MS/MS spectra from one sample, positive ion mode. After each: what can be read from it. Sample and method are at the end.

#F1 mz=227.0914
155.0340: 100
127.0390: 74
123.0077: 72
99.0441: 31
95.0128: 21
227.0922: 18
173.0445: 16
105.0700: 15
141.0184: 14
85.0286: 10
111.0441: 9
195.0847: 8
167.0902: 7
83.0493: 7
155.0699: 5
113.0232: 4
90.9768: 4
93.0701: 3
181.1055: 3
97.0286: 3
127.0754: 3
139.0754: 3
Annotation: Likely formula C11H14O5 ([M+H]+, ion C11H15O5+). Estimated probability 0.81. Retention time: 399 s.
Peak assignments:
  83.0493: C5H7O+
  85.0286: C4H5O2+
  95.0128: C5H3O2+
  99.0441: C5H7O2+
  105.0700: C8H9+
  111.0441: C6H7O2+
  127.0390: C6H7O3+
  141.0184: C6H5O4+ (loss of C5H10O)
  155.0340: C7H7O4+ (loss of C4H8O)
  155.0699: C8H11O3+ (loss of C3H4O2)
  173.0445: C7H9O5+ (loss of C4H6)
  227.0922: C11H15O5+ (precursor)

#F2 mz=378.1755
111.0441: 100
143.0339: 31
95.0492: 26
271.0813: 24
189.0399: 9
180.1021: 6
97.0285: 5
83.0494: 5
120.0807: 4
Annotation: Ion formula probably C16H28NO9+. A better scan would help confirm this. Estimated probability 0.67. Retention time: 410 s.
Peak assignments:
  83.0494: C5H7O+
  95.0492: C6H7O+
  97.0285: C5H5O2+
  111.0441: C6H7O2+
  120.0807: C8H10N+
  143.0339: C6H7O4+
  180.1021: C10H14NO2+
  189.0399: C7H9O6+

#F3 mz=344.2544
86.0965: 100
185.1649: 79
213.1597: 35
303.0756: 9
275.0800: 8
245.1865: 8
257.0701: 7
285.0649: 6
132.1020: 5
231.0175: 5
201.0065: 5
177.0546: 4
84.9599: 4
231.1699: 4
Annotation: [M+H]+ of C17H33N3O4; a weak lead is Val-Leu-Ile, CCC(C)C(NC(=O)C(CC(C)C)NC(=O)C(N)C(C)C)C(=O)O or something close to it. Class: Polypeptides. Estimated probability 0.51. Retention time: 415 s.
Peak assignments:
  86.0965: C5H12N+
  132.1020: C6H14NO2+
  177.0546: C10H9O3+
  185.1649: C10H21N2O+
  213.1597: C11H21N2O2+
  245.1865: C12H25N2O3+ (loss of C5H9NO)

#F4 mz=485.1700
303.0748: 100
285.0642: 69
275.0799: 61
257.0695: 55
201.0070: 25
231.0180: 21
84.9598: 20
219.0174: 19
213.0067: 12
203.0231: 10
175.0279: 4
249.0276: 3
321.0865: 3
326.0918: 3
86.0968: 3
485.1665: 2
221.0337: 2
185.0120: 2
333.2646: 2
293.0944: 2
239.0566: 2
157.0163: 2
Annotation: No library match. Candidate ion formulas, none certain: C20H29N4O8S+ 0.10. Retention time: 420 s.

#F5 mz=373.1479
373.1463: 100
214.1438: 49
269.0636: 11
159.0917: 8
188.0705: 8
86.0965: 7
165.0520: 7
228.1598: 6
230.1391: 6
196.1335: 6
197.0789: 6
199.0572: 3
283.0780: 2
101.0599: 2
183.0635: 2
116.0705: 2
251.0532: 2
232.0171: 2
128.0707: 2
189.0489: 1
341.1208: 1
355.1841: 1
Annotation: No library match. No confident formula. By mass alone: 159.0917 C10H11N2+, 86.0965 C5H12N+. Retention time: 412 s.

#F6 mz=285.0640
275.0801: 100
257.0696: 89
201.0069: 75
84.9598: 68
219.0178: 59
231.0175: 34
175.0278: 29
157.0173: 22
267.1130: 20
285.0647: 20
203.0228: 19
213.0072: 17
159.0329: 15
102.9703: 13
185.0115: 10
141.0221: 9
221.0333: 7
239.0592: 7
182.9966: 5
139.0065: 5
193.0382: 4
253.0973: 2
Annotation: Probably not a sample metabolite as such: calcium adduct ion, CaC11H17O6+. Estimated probability 0.57. Retention time: 418 s.

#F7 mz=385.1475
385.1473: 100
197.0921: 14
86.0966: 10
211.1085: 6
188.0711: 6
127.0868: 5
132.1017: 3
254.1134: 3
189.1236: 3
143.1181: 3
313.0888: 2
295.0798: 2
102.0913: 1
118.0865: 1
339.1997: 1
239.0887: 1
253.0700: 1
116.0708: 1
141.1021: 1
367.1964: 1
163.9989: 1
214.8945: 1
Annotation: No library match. Candidate ion formulas, none certain: C14H21N6O7+ 0.11. By mass alone: 143.1181 C7H15N2O+, 127.0868 C6H11N2O+, 118.0865 C5H12NO2+, 116.0708 C5H10NO2+, 86.0966 C5H12N+. Retention time: 401 s.

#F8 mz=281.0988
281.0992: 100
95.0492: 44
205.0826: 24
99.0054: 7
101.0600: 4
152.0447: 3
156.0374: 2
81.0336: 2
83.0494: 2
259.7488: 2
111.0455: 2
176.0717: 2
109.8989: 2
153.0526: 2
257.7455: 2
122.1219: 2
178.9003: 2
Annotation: Likely formula C12H18O6 ([M+Na]+, ion C12H18NaO6+). Estimated probability 0.72. Retention time: 413 s.
Peak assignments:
  81.0336: C5H5O+
  83.0494: C5H7O+
  95.0492: C6H7O+
  99.0054: C2H4NaO3+
  101.0600: C5H9O2+
  205.0826: C10H14NaO3+ (loss of C2H4O3)
  281.0992: C12H18NaO6+ (precursor)

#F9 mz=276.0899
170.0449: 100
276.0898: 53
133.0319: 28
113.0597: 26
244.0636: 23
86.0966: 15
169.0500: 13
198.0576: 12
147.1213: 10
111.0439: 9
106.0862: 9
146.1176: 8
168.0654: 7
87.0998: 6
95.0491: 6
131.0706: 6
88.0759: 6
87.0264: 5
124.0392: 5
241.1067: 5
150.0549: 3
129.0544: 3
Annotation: Probably not a sample metabolite as such: calcium adduct ion, CaC11H16N4O2+. Estimated probability 0.51. Retention time: 407 s.

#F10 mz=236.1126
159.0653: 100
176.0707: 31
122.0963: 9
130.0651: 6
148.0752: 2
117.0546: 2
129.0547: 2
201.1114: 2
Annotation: Likely triacetin, CC(=O)OCC(COC(C)=O)OC(C)=O (C9H14O6, [M+NH4]+). Estimated probability 0.70. Retention time: 412 s.
Candidates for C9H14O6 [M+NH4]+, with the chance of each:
  triacetin, CC(=O)OCC(COC(C)=O)OC(C)=O (0.70)
  [2-acetyloxy-2-(2-oxopropoxy)ethyl] acetate, CC(=O)COC(COC(C)=O)OC(C)=O (0.06)
  1,1-diacetyloxypropan-2-yl acetate, CC(=O)OC(C)C(OC(C)=O)OC(C)=O (0.04)
  2,2-diacetyloxypropyl acetate, CC(=O)OCC(C)(OC(C)=O)OC(C)=O (0.03)
  not listed (0.17)
Peak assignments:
  159.0653: C7H11O4+ (loss of C2H7NO2)

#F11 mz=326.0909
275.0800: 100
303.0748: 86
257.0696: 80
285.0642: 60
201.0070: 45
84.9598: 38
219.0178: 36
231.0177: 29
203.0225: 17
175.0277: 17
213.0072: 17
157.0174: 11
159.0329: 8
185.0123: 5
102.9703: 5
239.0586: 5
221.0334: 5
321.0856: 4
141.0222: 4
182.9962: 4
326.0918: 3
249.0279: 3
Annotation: Reads as metal adduct ion. Estimated probability 0.82. Retention time: 417 s.

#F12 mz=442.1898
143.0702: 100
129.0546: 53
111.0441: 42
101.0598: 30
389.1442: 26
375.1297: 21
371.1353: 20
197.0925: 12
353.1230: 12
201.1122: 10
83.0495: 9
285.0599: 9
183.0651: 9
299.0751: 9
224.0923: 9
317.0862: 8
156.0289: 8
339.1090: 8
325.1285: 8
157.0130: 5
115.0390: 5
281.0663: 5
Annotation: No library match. Candidate ion formulas, none certain: C17H32NO12+ 0.17. By mass alone: 111.0441 C6H7O2+, 101.0598 C5H9O2+, 83.0495 C5H7O+. Retention time: 401 s.

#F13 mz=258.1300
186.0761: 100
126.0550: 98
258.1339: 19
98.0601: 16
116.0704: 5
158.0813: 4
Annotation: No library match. No confident formula. By mass alone: 116.0704 C5H10NO2+. Retention time: 411 s.

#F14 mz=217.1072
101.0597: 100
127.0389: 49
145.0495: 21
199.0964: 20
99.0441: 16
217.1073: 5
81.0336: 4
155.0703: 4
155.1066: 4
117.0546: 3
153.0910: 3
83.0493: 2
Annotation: Ion formula probably C10H17O5+. Estimated probability 0.51. Retention time: 397 s.
Peak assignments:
  81.0336: C5H5O+
  99.0441: C5H7O2+
  101.0597: C5H9O2+
  127.0389: C6H7O3+ (loss of C4H10O2)
  145.0495: C6H9O4+ (loss of C4H8O)
  199.0964: C10H15O4+ (loss of H2O)
  217.1073: C10H17O5+ (precursor)

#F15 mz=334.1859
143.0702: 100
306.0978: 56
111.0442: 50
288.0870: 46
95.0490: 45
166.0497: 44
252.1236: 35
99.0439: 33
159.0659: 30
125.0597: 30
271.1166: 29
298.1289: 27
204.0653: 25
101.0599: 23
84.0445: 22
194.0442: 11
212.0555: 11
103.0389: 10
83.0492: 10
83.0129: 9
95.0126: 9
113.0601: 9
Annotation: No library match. No confident formula. By mass alone: 113.0601 C6H9O2+, 111.0442 C6H7O2+, 103.0389 C4H7O3+, 101.0599 C5H9O2+, 95.0126 C5H3O2+, 84.0445 C4H6NO+, 83.0492 C5H7O+, 83.0129 C4H3O2+. Retention time: 408 s.

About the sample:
Organism: Serratia plymuthica
Acquired on: Q-Exactive
Preparation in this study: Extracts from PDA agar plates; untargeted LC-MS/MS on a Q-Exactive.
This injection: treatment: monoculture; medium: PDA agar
Dataset: Fusarium - Serratia Interaction
